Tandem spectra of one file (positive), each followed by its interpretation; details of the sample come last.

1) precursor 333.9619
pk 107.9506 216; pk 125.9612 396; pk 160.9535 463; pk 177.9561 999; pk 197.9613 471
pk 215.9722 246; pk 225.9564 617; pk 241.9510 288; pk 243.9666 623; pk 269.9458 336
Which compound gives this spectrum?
Reads as inorganic or metal-containing ion. Retention 3.8 min.

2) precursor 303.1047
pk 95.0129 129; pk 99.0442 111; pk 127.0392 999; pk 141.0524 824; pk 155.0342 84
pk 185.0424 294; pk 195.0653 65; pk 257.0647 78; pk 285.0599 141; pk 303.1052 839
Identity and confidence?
Precursor loses C6H10O5 to 141.0524. Small ions: 127.0392 C6H7O3+, 99.0442 C5H7O2+, 95.0129 C5H3O2+. Candidate ion formulas, none certain: C11H20NaO8+ (score 0.16, explains 78%). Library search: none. Retention 3.8 min.

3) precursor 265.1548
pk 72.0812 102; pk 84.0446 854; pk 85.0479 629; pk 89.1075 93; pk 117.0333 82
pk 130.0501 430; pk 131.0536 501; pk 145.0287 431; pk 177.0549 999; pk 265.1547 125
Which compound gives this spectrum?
[M+H]+ of C14H20N2O3; a weak lead is Feruloylputrescine, COc1cc(C=CC(=O)NCCCCN)ccc1O or something close to it. Retention 3.9 min.
Ranked candidates for C14H20N2O3 [M+H]+: Feruloylputrescine, COc1cc(C=CC(=O)NCCCCN)ccc1O: 44%; COc1ccc(C=CC(=O)NCCCCN)cc1O: 28%; not listed: 28%
Peak formulas, by exact mass: 72.0812 = C4H10N+ (C10H11NO3 lost); 84.0446 = C4H6NO+ (C10H15NO2 lost); 89.1075 = C4H13N2+ (C10H8O3 lost); 117.0333 = C8H5O+ (C6H16N2O2 lost); 130.0501 = C5H8NO3+ (C9H13N lost); 145.0287 = C9H5O2+ (C5H16N2O lost); 177.0549 = C10H9O3+ (C4H12N2 lost); 265.1547 = precursor

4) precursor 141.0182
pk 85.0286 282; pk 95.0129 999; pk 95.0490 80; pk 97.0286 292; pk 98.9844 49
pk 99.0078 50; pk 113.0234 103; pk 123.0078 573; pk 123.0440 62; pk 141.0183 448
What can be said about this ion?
Ion C6H5O4+, likely [M+H]+ of C6H4O4; structure open. Retention 4.5 min.
Ranked candidates for C6H4O4 [M+H]+: 2-(furan-2-yl)-2-oxoacetic acid, O=C(O)C(=O)c1ccco1: 13%; not listed: 87%
Peak formulas, by exact mass: 85.0286 = C4H5O2+ (C2O2 lost); 95.0129 = C5H3O2+ (CH2O2 lost); 97.0286 = C5H5O2+ (CO2 lost); 99.0078 = C4H3O3+ (C2H2O lost); 113.0234 = C5H5O3+ (CO lost); 141.0183 = precursor

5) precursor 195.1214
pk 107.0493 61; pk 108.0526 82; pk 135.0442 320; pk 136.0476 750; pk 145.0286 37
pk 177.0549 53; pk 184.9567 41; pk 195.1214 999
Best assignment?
The ion is C11H16NO2+. What was isolated is the M+1 isotope of that ion. Retention 7.1 min.

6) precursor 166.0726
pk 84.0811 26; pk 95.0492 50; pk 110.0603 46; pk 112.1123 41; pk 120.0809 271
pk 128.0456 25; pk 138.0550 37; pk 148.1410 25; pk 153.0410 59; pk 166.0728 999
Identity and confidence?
Tentative composition C6H8N5O+. Retention 7.5 min.

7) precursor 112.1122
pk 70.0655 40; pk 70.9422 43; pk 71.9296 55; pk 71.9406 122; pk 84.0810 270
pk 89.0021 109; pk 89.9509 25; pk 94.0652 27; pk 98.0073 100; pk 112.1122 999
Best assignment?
The ion is C7H14N+. A better scan would help confirm this. Retention 7.8 min.

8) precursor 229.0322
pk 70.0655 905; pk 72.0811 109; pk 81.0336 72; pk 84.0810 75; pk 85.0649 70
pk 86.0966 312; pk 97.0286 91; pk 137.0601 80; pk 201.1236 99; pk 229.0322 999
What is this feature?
Small ions: 97.0286 C5H5O2+. Candidate ion formulas, none certain: C5H13N2O4S2+ (score 0.13, explains 64%). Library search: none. Retention 7.8 min.

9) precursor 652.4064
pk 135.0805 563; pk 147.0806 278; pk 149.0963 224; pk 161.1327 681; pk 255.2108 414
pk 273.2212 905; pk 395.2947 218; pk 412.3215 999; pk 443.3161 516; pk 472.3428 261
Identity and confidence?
Ion C35H58NO10+, likely [M+H]+ of C35H57NO10; structure open. A better scan would help confirm this. Retention 8.1 min.
Peak formulas, by exact mass: 135.0805 = C9H11O+; 147.0806 = C10H11O+; 149.0963 = C10H13O+; 161.1327 = C12H17+; 255.2108 = C19H27+; 273.2212 = C19H29O+; 395.2947 = C27H39O2+; 412.3215 = C27H42NO2+; 443.3161 = C28H43O4+; 472.3428 = C29H46NO4+ (C6H12O6 lost)

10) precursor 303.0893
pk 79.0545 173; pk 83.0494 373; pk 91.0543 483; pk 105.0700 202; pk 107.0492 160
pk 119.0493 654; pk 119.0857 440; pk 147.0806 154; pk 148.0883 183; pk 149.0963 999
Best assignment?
Candidate ion formulas, none certain: C13H19O6S+ (score 0.77, explains 100%); C16H16ClN2O2+ (score 0.21, explains 96%). Top candidate: [M+H]+ of C13H18O6S. If C13H19O6S+: fragment formulas: 149.0963 C10H13O+, 147.0806 C10H11O+, 119.0857 C9H11+, 119.0493 C8H7O+, 107.0492 C7H7O+, 105.0700 C8H9+, 91.0543 C7H7+, 83.0494 C5H7O+, 79.0545 C6H7+. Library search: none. Retention 8.2 min.

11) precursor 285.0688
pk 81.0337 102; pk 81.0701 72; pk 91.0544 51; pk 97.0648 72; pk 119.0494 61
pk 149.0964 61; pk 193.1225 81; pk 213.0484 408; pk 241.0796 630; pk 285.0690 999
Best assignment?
Precursor loses CO2 to 241.0796. Small ions: 91.0544 C7H7+, 81.0701 C6H9+, 81.0337 C5H5O+. Candidate ion formulas, none certain: C15H13N2O2S+ (score 0.39, explains 92%); C9H14N2NaO7+ (score 0.16, explains 84%). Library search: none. Retention 8.4 min.

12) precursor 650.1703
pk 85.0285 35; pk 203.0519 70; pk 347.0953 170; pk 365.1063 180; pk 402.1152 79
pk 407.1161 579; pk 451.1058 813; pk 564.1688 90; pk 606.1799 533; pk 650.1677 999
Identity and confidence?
Precursor loses CO2 to 606.1799, C3H2O3 to 564.1688. Formula: undetermined. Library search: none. Retention 9.4 min.

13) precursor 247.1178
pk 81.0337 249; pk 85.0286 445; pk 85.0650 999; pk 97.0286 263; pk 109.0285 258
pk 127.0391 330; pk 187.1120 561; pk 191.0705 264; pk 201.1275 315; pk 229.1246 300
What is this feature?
Tentative composition C11H19O6+. Retention 9.5 min.
Peak formulas, by exact mass: 81.0337 = C5H5O+ (C6H14O5 lost); 85.0286 = C4H5O2+ (C7H14O4 lost); 85.0650 = C5H9O+ (C6H10O5 lost); 97.0286 = C5H5O2+ (C6H14O4 lost); 109.0285 = C6H5O2+ (C5H14O4 lost); 127.0391 = C6H7O3+ (C5H12O3 lost)

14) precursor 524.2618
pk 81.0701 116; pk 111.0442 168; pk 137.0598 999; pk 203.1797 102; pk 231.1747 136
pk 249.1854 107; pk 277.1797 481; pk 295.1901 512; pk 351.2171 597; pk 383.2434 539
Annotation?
Precursor loses C2H8NO4P to 383.2434. Small ions: 111.0442 C6H7O2+, 81.0701 C6H9+. Candidate ion formulas, none certain: C23H43NO10P+ (score 0.43, explains 100%); C28H39NNaO7+ (score 0.11, explains 100%). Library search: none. Retention 9.7 min.

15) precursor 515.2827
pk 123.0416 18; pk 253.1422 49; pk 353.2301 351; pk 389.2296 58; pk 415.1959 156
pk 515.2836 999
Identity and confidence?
Tentative composition C24H44NaO10+. Retention 9.8 min.
Peak formulas, by exact mass: 123.0416 = C5H8NaO2+; 253.1422 = C12H22NaO4+; 353.2301 = C18H34NaO5+ (C6H10O5 lost); 415.1959 = C18H32NaO9+ (C6H12O lost); 515.2836 = precursor

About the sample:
Source: Solanum lycopersicum
MS platform: Q Exactive
Extract: methanol-water (1:1)
Method: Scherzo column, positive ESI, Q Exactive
Material: Placenta
Study: Tomato Endophyte Positive Mode
Tags: Tomato, Endophyte
